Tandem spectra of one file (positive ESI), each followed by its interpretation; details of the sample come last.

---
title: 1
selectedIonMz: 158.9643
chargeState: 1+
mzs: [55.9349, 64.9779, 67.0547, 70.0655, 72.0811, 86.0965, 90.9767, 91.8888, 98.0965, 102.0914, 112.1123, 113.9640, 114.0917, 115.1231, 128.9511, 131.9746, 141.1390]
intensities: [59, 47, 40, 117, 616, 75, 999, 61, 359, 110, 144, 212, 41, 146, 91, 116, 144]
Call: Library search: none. No confident formula. Elutes at 331 s.

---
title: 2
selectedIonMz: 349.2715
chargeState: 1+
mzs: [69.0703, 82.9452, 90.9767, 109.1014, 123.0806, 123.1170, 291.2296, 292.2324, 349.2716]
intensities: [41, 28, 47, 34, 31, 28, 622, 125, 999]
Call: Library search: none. No confident formula. By mass alone: 109.1014 C8H13+, 69.0703 C5H9+. Elutes at 332 s.

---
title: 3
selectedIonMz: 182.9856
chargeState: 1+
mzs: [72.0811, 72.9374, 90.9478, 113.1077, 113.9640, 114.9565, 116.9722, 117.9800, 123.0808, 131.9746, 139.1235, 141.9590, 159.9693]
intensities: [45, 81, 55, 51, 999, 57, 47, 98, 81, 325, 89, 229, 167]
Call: Reads as inorganic or metal-containing ion. Elutes at 333 s.

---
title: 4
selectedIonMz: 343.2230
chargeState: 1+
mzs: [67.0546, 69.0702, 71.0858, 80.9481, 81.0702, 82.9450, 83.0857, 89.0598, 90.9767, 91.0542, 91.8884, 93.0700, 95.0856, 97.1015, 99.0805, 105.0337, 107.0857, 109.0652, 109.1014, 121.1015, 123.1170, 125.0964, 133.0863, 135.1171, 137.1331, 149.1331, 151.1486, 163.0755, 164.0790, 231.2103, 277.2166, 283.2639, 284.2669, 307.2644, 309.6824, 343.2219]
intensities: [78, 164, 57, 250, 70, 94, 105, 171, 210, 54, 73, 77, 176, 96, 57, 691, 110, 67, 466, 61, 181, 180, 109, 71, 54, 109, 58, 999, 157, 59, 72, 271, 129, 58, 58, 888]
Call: Best ion formula, uncertain: C17H31N2O5+. Elutes at 334 s.
Assigned peaks: 343.2219 = precursor | 163.0755 = C10H11O2+ | 151.1486 = C11H19+ | 149.1331 = C11H17+ | 137.1331 = C10H17+ | 135.1171 = C10H15+ | 125.0964 = C8H13O+ | 123.1170 = C9H15+ | 109.1014 = C8H13+ | 109.0652 = C7H9O+ | 107.0857 = C8H11+ | 105.0337 = C7H5O+ | 99.0805 = C6H11O+ | 97.1015 = C7H13+ | 95.0856 = C7H11+ | 93.0700 = C7H9+ | 91.0542 = C7H7+ | 83.0857 = C6H11+ | 81.0702 = C6H9+ | 71.0858 = C5H11+ | 69.0702 = C5H9+ | 67.0546 = C5H7+

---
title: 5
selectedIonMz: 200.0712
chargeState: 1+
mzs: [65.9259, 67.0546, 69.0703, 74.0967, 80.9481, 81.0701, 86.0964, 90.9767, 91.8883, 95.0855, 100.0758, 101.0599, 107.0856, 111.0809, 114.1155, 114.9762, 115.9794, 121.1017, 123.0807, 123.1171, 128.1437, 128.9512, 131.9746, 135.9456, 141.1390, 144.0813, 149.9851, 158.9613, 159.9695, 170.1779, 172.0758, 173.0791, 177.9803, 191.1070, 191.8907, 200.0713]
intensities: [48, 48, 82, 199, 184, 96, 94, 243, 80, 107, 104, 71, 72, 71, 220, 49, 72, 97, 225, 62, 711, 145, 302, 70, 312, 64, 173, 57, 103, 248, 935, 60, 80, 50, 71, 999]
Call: Best ion formula, uncertain: C12H10NO2+. The call may need more than this one scan. Some main peaks are unassigned, so the spectrum may be mixed. Elutes at 334 s.

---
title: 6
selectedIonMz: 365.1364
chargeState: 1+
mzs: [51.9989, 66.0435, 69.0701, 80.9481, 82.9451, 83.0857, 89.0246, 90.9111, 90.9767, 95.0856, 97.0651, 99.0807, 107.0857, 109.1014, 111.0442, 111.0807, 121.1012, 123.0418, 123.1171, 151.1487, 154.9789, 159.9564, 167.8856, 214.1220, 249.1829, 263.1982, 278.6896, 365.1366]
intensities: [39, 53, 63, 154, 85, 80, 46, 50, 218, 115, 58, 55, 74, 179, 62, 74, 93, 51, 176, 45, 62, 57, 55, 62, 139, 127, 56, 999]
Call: Best ion formula, uncertain: C20H22NaO5+. This scan alone may not settle the call. Elutes at 336 s.

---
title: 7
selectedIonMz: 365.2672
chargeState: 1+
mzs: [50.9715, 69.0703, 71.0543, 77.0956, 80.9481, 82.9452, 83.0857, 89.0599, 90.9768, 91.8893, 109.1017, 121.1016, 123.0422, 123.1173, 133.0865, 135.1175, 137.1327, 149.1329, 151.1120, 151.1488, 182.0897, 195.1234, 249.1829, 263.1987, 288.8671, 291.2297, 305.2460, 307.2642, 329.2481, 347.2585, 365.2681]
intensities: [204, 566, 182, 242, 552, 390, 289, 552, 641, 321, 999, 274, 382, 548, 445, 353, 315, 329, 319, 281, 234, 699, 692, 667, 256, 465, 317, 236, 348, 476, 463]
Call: Ion C20H38NaO4+, likely [M+Na]+ of C20H38O4; structure open. This scan alone may not settle the call. Elutes at 338 s.
Assigned peaks: 365.2681 = precursor | 307.2642 = C20H35O2+ loss of H3NaO2 | 305.2460 = C18H34NaO2+ loss of C2H4O2 | 291.2297 = C17H32NaO2+ loss of C3H6O2 | 263.1987 = C15H28NaO2+ | 249.1829 = C14H26NaO2+ | 151.1488 = C11H19+ | 151.1120 = C10H15O+ | 149.1329 = C11H17+ | 137.1327 = C10H17+ | 135.1175 = C10H15+ | 123.1173 = C9H15+ | 123.0422 = C5H8NaO2+ | 109.1017 = C8H13+ | 83.0857 = C6H11+ | 69.0703 = C5H9+

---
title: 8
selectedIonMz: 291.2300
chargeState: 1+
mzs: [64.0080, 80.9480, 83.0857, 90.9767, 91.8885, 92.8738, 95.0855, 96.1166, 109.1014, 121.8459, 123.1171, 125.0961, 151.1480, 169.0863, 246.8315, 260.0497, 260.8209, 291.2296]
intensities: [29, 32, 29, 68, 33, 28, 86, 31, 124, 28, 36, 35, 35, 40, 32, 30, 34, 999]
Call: Ion formula C17H32NaO2+; adduct and structure open. Another ion of the same compound would help confirm this. Elutes at 339 s.

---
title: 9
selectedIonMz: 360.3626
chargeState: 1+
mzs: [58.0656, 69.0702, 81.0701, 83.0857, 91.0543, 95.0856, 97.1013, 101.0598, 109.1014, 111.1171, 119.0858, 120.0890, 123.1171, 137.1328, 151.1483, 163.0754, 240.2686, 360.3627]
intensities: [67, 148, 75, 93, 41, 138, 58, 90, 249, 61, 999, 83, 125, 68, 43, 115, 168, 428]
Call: Tentatively (4-ethylphenyl)methyl-dimethyl-tetradecylazanium, CCCCCCCCCCCCCC[N+](C)(C)Cc1ccc(CC)cc1 or a related isomer (C25H46N, [M]+). Elutes at 340 s.
Assigned peaks: 360.3627 = precursor | 240.2686 = C16H34N+ | 151.1483 = C11H19+ | 137.1328 = C10H17+ | 123.1171 = C9H15+ | 119.0858 = C9H11+ | 111.1171 = C8H15+ | 109.1014 = C8H13+ | 97.1013 = C7H13+ | 95.0856 = C7H11+ | 91.0543 = C7H7+ | 83.0857 = C6H11+ | 81.0701 = C6H9+ | 69.0702 = C5H9+ | 58.0656 = C3H8N+
Chance of each structure for C25H46N [M]+: (4-ethylphenyl)methyl-dimethyl-tetradecylazanium, CCCCCCCCCCCCCC[N+](C)(C)Cc1ccc(CC)cc1 63% | something else 37%

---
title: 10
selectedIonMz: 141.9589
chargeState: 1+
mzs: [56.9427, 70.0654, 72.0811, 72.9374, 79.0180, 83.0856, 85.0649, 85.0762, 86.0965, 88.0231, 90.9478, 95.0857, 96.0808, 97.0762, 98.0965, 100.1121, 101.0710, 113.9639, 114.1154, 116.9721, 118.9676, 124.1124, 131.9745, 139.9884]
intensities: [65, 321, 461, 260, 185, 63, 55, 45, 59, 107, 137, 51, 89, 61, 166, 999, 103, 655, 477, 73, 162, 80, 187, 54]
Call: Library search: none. No confident formula. Neutral losses: CO to 113.9639. Elutes at 342 s.

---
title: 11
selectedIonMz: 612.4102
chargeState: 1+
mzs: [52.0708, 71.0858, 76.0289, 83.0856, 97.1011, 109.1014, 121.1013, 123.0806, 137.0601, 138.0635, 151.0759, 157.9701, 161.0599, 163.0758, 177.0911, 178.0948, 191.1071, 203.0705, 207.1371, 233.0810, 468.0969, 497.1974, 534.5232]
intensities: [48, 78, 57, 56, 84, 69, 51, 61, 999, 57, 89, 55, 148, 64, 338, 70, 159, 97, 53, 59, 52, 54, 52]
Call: Ion C33H58NO9+, likely [M+NH4]+ of C33H54O9; structure open. Elutes at 343 s.
Assigned peaks: 233.0810 = C13H13O4+ | 203.0705 = C12H11O3+ | 191.1071 = C12H15O2+ | 177.0911 = C11H13O2+ | 163.0758 = C10H11O2+ | 161.0599 = C10H9O2+ | 151.0759 = C9H11O2+ | 137.0601 = C8H9O2+ | 109.1014 = C8H13+ | 97.1011 = C7H13+ | 83.0856 = C6H11+ | 71.0858 = C5H11+

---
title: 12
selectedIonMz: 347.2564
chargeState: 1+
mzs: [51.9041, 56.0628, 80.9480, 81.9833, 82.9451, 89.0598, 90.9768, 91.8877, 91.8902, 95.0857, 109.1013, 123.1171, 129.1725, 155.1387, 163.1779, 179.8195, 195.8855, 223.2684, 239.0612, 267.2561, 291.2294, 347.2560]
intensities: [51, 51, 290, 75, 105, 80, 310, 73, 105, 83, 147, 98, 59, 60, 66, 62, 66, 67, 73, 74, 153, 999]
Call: Ion formula C20H36NaO3+; adduct and structure open. Another ion of the same compound would help confirm this. Elutes at 344 s.

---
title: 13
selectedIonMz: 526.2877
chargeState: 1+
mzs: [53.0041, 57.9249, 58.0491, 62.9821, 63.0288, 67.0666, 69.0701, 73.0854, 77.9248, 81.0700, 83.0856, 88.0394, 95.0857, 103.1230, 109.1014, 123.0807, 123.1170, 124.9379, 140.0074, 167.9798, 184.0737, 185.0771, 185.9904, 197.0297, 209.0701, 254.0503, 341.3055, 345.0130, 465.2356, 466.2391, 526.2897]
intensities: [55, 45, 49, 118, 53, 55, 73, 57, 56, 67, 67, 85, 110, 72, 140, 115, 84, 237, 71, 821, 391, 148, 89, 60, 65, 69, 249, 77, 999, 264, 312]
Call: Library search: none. No confident formula. By mass alone: 123.1170 C9H15+, 109.1014 C8H13+, 103.1230 C5H15N2+, 95.0857 C7H11+, 88.0394 C3H6NO2+, 83.0856 C6H11+, 81.0700 C6H9+, 69.0701 C5H9+. Elutes at 344 s.

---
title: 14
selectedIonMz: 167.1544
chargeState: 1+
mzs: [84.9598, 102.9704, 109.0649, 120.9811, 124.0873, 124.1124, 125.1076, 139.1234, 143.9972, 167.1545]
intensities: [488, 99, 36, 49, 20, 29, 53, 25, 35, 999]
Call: Best ion formula, uncertain: C10H19N2+. The call may need more than this one scan. Elutes at 345 s.

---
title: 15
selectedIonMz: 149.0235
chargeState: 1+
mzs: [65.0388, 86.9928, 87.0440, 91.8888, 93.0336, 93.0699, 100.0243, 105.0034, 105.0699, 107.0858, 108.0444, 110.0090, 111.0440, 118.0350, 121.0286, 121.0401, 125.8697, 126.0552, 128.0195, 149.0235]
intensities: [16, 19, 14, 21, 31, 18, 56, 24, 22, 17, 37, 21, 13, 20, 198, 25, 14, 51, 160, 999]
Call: Ion formula C8H5O3+; adduct and structure open. This scan alone may not settle the call. Elutes at 346 s.

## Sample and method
Source: Mus musculus
Instrument: Q Exactive
Treatment: mono-colonized with Parabacteroides goldsteinii
Material: feces
Dataset: Mono-Colonized GF Reporter Mice
Tags: Germ-free, Mouse
